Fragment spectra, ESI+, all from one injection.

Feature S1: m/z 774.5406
**very strong (>50%)** 184.0731 731.4960 [C41H73NaO7P+ (C2H5N lost)] 774.5417 [precursor]
**strong (15-50%)** 605.5518 633.5297
**medium (4-15%)** 185.0760 756.6478
**weak (<4%)** 164.0078 463.2196
Interpretation: Tentative composition C43H78NNaO7P+. Confidence 0.77. Retention time: 436 s.

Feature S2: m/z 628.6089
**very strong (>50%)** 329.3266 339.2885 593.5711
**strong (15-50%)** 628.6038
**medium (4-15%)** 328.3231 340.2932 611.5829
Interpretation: Precursor loses NH3 to 611.5829, H2O + NH3 to 593.5711. Formula: undetermined. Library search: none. Retention time: 473 s.

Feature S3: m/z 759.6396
**very strong (>50%)** 618.6124
**strong (15-50%)** 184.0722 [C5H15NO4P+] 600.6078 [C41H78NO+ (C2H10NO5P lost)]
**medium (4-15%)** 264.2687 [C18H34N+] 364.2600 [C18H39NO4P+] 365.2665 367.3211 368.3243 392.2929 395.3544 396.3542 605.5427 741.6101 741.6476
**weak (<4%)** 393.2971 503.3745
Interpretation: Probably PE-Cer 41:1;O2, C43H87N2O6P, as [M+H]+. Confidence 0.81. Retention time: 479 s.

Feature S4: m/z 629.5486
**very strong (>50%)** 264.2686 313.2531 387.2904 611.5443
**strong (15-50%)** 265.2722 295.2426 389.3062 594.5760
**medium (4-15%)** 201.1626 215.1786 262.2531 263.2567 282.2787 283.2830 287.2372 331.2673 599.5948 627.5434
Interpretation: Tentative composition C41H73O4+. Another ion of the same compound would help confirm this. Retention time: 483 s.

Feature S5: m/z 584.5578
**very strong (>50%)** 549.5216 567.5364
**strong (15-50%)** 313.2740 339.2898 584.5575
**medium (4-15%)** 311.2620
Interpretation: Precursor loses H2O + NH3 to 549.5216. Ranked ion formulas (unconfirmed): C36H74NO4+ (67% of fragment height). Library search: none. Retention time: 493 s.

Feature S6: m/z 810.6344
**very strong (>50%)** 810.6357 [precursor]
**strong (15-50%)** 419.3501 [C27H47O3+] 669.6146 [C45H81O3+ (C2H8NO4P lost)]
**medium (4-15%)** 392.2912 [C20H43NO4P+] 792.6612
**weak (<4%)** 184.0716 337.2700 339.2893 [C21H39O3+] 361.2718 [C23H37O3+] 362.2780 363.2802 421.3698 449.3589 [C28H49O4+] 450.3610 472.3599 542.3672 625.5185 630.6165 [C42H80NO2+ (C5H9O5P lost)]
Interpretation: A weak lead: PE O-42:4, C47H88NO7P, [M+H]+. Confidence 0.59. Retention time: 495 s.

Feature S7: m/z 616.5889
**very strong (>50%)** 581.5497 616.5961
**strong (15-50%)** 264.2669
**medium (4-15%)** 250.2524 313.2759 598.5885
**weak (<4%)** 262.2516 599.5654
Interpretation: Precursor loses H2O + NH3 to 581.5497. Ranked ion formulas (unconfirmed): C37H78NO5+ (55% of fragment height). If right, neutral C37H74O5, [M+NH4]+. Assuming C37H78NO5+: peaks explained: 581.5497 C37H73O4+, 264.2669 C18H34N+, 250.2524 C17H32N+. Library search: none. Retention time: 495 s.

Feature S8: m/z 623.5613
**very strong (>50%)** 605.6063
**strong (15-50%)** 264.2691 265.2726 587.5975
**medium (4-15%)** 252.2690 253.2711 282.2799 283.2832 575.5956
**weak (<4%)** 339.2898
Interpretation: Tentative composition C39H75O5+. Some main peaks are unassigned, so the spectrum may be mixed. Retention time: 506 s.

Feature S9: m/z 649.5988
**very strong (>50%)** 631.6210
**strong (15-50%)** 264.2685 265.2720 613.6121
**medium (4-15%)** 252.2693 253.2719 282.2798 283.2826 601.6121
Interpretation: Tentative composition C41H78NO4+. The selected precursor is its M+1 isotope peak. Retention time: 506 s.

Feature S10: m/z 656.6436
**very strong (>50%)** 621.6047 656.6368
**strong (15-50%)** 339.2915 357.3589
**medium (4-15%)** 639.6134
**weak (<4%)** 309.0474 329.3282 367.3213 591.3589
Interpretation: Precursor loses NH3 to 639.6134, H2O + NH3 to 621.6047. Formula: undetermined. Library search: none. Retention time: 506 s.

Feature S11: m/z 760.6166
**very strong (>50%)** 184.0722 [C5H15NO4P+]
**medium (4-15%)** 281.0496 282.0489 283.0487 343.0140 431.0864 504.1128 505.1060 506.1056 575.5037
**weak (<4%)** 313.2755 341.0189 357.0711 369.3342 417.0354 432.0906 448.3548 619.6008
Interpretation: Likely formula C43H86NO7P ([M+H]+, ion C43H87NO7P+). A better scan would help confirm this. Confidence 0.71. Retention time: 512 s.

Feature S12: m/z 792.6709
**very strong (>50%)** 792.6605 [precursor]
**strong (15-50%)** 493.3883 [C30H53O5+] 607.5547
**medium (4-15%)** 339.2919 [C24H37N+•] 519.4036 [C32H55O5+] 577.5214 [C37H69O4+] 603.5342 [C39H71O4+ (C9H19NO3 lost)] 605.5472 [C39H73O4+ (C9H17NO3 lost)] 606.5549 651.5305
**weak (<4%)** 88.1125 491.3692 [C30H51O5+] 734.5576 749.6103 775.5587 775.6313 775.7294
Interpretation: Tentative composition C48H90NO7+. Confidence 0.60. Retention time: 512 s.

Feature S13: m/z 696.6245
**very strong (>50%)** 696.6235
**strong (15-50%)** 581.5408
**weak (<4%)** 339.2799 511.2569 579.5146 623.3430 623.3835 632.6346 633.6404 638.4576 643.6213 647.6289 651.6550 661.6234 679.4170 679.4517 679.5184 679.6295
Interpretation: Ion formula C44H83NNaO3+; adduct and structure open. Another ion of the same compound would help confirm this. Retention time: 514 s.

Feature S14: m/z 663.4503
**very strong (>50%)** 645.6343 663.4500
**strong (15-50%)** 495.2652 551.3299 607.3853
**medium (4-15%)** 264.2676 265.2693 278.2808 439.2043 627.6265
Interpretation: Tentative composition C42H64O4P+. A better scan would help confirm this. Retention time: 518 s.

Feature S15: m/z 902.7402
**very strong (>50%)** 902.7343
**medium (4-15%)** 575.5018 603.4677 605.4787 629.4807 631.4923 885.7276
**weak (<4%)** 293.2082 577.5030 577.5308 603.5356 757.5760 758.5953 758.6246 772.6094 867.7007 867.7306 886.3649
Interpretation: Precursor loses H2O + NH3 to 867.7007. Formula: undetermined. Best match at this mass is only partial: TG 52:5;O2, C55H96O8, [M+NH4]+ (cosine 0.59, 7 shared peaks). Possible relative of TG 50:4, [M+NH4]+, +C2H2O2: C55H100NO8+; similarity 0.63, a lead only. Retention time: 522 s.

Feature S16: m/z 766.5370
**very strong (>50%)** 766.5358 [precursor]
**strong (15-50%)** 625.5205 [C41H69O4+ (C2H8NO4P lost)]
**medium (4-15%)** 581.5403 706.5062
**weak (<4%)** 339.2917 467.3828 [C25H56O5P+] 493.3931 563.5314 563.5643 577.5271 579.5413 580.5283 [C36H70NO4+ (C7H7O4P lost)] 608.5460 651.5311 [C39H74NO4P+•] 681.5723 723.4948 [C41H72O8P+ (C2H5N lost)] 731.6833 749.5099 [C43H74O8P+ (NH3 lost)]
Interpretation: Tentative composition C43H77NO8P+. A better scan would help confirm this. Confidence 0.82. Retention time: 526 s.
Structure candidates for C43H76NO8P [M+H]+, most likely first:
9% CCCCCC=CCC=CCC=CCC=CCCCC(=O)OCC(O)COP(=O)(O)OCCNC(=O)CCCCCCCC=CCCCCCCCC
6% CCC=CCC=CCC=CCC=CCCCCCCC(=O)OCC(O)COP(=O)(O)OCCNC(=O)CCCCCCCCCC=CCCCCCC
6% CCCCCC=CCC=CCC=CCC=CCCCC(=O)OCC(O)COP(=O)(O)OCCNC(=O)CCCCCCCCCC=CCCCCCC
6% CCC=CCC=CCC=CCC=CCCCCCCC(=O)OCC(O)COP(=O)(O)OCCNC(=O)CCCCCCCC=CCCCCCCCC
73% none of these

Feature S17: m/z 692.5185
**very strong (>50%)** 414.2675 577.5174
**strong (15-50%)** 413.2646 [C19H42O7P+] 692.5220 [precursor]
**medium (4-15%)** 301.1421 302.1446 675.4947 [C37H72O8P+ (NH3 lost)]
Interpretation: Tentative composition C37H75NO8P+. Class: Glycerophospholipids. Confidence 0.82. Retention time: 529 s.

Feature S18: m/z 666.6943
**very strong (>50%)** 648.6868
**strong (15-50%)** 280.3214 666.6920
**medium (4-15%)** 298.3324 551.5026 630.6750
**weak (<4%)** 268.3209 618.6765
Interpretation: Reads as inorganic or metal-containing ion. A better scan would help confirm this. Confidence 0.57. Retention time: 532 s.

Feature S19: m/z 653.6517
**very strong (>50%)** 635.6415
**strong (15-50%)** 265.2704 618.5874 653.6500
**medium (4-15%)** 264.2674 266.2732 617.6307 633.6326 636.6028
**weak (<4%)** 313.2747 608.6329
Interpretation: Precursor loses H2O to 635.6415. Ranked ion formulas (unconfirmed): C41H85N2O3+ (46% of fragment height). If right, neutral C41H84N2O3, [M+H]+. Assuming C41H85N2O3+: peaks explained: 635.6415 C41H83N2O2+, 617.6307 C41H81N2O+, 264.2674 C18H34N+. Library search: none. Retention time: 534 s.

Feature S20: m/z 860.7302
**very strong (>50%)** 843.7050 [C53H95O7+ (NH3 lost)] 860.7302 [precursor]
**strong (15-50%)** 561.4516 [C35H61O5+] 589.4809 [C37H65O5+]
**medium (4-15%)** 547.4728 [C35H63O4+] 563.4653 [C35H63O5+] 575.5037 [C37H67O4+] 587.4668 [C37H63O5+]
**weak (<4%)** 549.4829 615.5027
Interpretation: Tentative composition C53H98NO7+. Retention time: 538 s.

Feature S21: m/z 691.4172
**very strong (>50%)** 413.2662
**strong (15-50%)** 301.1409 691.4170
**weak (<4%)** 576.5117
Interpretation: Tentative composition C40H60NaO8+. Confidence 0.59. Retention time: 542 s.

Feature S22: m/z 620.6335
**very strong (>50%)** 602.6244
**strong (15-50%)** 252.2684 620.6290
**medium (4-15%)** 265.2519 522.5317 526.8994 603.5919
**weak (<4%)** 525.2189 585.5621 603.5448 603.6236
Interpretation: Ranked ion formulas (unconfirmed): C41H82NO2+ (46% of fragment height). Assuming C41H82NO2+: fragments: 602.6244 C41H80NO+, 265.2519 C18H33O+, 252.2684 C17H34N+. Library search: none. Retention time: 549 s.

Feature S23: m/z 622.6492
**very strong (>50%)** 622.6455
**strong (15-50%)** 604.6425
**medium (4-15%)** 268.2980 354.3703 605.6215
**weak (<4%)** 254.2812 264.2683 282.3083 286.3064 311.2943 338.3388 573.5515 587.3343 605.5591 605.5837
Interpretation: Tentative composition C41H84NO2+. A better scan would help confirm this. Retention time: 549 s.

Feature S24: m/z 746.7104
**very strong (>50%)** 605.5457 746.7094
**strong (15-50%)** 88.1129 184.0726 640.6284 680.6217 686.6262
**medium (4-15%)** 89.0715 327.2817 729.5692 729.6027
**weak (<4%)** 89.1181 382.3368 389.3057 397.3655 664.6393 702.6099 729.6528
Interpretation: Fragments with one fitting formula: 89.0715 C3H9N2O+, 88.1129 C5H14N+. Formula: undetermined. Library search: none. Retention time: 553 s.

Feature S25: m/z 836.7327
**very strong (>50%)** 563.4644 [C35H63O5+] 836.7306 [precursor]
**strong (15-50%)** 651.5354 819.7074 [C51H95O7+ (NH3 lost)]
**medium (4-15%)** 523.4705 [C33H63O4+] 537.4516 [C33H61O5+] 549.4893 [C35H65O4+] 551.5013 [C35H67O4+] 565.4825 [C35H65O5+] 577.5204 [C37H69O4+] 591.4984 [C37H67O5+]
**weak (<4%)** 313.2755 521.4567 [C33H61O4+] 545.4576 547.4733 [C35H63O4+] 652.5330 801.6902
Interpretation: Likely formula C51H94O7 ([M+NH4]+, ion C51H98NO7+). Class: Glycerolipids. Confidence 0.95. Retention time: 554 s.

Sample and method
Organism: Mus musculus
Study design: Macrophages from wild type and RAGE knockout mice were left untreated or exposed to BSA control, palmitate plus oleate, or conditioned media from adipocytes treated with BSA or palmitate plus oleate. The study examines how fatty acids and genotype affect macrophage lipid levels, with 4 replicates per group.
This injection: treatment: palmitate + oleate; material: macrophages; genotype: wild type; method: QTOF positive mode
Study: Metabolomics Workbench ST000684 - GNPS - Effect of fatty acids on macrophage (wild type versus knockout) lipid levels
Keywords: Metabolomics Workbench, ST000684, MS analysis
